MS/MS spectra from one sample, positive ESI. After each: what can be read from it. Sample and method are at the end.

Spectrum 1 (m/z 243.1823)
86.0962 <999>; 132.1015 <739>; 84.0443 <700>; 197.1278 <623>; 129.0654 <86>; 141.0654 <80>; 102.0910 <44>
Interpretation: Low-mass fragments fit 141.0654 C6H9N2O2+, 129.0654 C5H9N2O2+, 86.0962 C5H12N+, 84.0443 C4H6NO+. Possible markers: 86.0962 (leucine or isoleucine immonium), 84.0443 (glutamate or glutamine fragment). No formula scored well. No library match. RT 1.8 min.

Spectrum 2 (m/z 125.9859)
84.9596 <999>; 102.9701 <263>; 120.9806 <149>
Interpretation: Probably not a sample metabolite as such: calcium adduct ion, CaC3H4NO2+. Confidence 0.65. RT 2.2 min.

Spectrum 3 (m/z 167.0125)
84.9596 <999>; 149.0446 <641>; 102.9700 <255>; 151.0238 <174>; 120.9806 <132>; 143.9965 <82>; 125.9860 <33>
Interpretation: Probably not a sample metabolite as such: calcium adduct ion, CaC5H7N2O2+. Confidence 0.51. RT 2.4 min.

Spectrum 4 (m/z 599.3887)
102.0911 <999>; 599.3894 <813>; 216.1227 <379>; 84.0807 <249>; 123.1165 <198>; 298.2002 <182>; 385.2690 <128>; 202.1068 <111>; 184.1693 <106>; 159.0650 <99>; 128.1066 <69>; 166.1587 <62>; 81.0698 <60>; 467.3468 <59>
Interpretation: Low-mass fragments fit 166.1587 C11H20N+, 123.1165 C9H15+, 102.0911 C5H12NO+, 84.0807 C5H10N+, 81.0698 C6H9+. Possible markers: 84.0807 (lysine or pipecolate immonium). Tentative formulas, best first: C31H55N2O9+ (score 0.29, explains 100%). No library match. RT 2.2 min.

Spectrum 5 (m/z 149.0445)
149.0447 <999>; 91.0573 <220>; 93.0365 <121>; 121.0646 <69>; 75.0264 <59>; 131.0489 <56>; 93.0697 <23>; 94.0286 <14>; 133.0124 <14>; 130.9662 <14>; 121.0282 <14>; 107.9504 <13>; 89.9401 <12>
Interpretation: Best ion formula, uncertain: C6H5N4O+. Another ion of the same compound would help confirm this. RT 2.4 min.

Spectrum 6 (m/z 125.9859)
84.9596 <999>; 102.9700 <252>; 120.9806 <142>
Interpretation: Probably not a sample metabolite as such: calcium adduct ion, CaC3H4NO2+. Confidence 0.65. RT 2.1 min.

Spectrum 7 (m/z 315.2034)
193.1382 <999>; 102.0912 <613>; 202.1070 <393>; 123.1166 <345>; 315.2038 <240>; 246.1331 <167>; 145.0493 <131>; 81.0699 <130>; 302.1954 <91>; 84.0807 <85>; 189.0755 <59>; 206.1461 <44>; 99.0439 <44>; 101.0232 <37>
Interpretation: Low-mass fragments fit 123.1166 C9H15+, 102.0912 C5H12NO+, 84.0807 C5H10N+, 81.0699 C6H9+. No formula scored well. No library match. RT 1.8 min.

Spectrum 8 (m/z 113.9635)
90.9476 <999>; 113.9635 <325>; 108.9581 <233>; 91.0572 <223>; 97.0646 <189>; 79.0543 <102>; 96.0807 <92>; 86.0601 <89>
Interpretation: No formula scored well. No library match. RT 1.8 min.

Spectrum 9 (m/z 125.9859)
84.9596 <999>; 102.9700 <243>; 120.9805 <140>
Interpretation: Probably not a sample metabolite as such: calcium adduct ion, CaC3H4NO2+. Confidence 0.65. RT 2.4 min.

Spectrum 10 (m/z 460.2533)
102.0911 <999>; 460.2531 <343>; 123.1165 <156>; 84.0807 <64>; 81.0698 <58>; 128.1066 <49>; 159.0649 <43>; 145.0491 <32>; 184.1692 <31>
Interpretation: Best ion formula, uncertain: C22H38NO9+. This scan alone may not settle the call. Confidence 0.75. RT 2.4 min.
Fragment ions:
  81.0698 C6H9+
  84.0807 C5H10N+
  102.0911 C5H12NO+
  123.1165 C9H15+
  128.1066 C7H14NO+
  159.0649 C7H11O4+
  460.2531 C22H38NO9+ (precursor)

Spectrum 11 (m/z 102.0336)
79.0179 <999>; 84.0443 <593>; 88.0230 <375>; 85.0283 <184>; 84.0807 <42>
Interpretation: No formula scored well. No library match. RT 2.2 min.

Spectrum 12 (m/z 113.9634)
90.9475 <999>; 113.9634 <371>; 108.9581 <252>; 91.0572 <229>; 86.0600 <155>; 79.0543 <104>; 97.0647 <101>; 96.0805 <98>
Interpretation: No formula scored well. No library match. RT 1.9 min.

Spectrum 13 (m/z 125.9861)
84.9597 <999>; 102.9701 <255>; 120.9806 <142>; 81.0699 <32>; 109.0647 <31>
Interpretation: Probably not a sample metabolite as such: calcium adduct ion, CaC3H4NO2+. Confidence 0.65. RT 1.8 min.

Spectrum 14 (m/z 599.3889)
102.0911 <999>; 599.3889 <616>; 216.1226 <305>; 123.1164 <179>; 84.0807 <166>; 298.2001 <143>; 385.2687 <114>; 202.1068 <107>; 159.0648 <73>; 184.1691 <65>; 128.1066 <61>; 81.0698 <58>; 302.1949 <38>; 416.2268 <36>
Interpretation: Low-mass fragments fit 123.1164 C9H15+, 84.0807 C5H10N+, 81.0698 C6H9+. Possible markers: 84.0807 (lysine or pipecolate immonium). Tentative formulas, best first: C31H55N2O9+ (score 0.30, explains 100%). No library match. RT 2.1 min.

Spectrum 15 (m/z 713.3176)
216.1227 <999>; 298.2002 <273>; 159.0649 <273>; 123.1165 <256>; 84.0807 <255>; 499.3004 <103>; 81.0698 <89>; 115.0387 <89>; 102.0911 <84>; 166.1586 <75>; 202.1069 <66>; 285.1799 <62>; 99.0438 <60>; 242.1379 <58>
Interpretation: Low-mass fragments fit 166.1586 C11H20N+, 123.1165 C9H15+, 115.0387 C5H7O3+, 84.0807 C5H10N+, 81.0698 C6H9+. Possible markers: 84.0807 (lysine or pipecolate immonium). Tentative formulas, best first: C26H53N2O20+ (score 0.09, explains 100%). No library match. RT 2.4 min.

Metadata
Organism or sample type: Homo sapiens
Acquired on: Q Exactive
Preparation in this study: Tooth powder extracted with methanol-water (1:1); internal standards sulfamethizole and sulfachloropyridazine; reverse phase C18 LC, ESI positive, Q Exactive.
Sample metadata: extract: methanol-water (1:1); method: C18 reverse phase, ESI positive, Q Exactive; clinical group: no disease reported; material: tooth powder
Data set: phase2 1000 teeth
Keywords: Teeth, Stains
Accession: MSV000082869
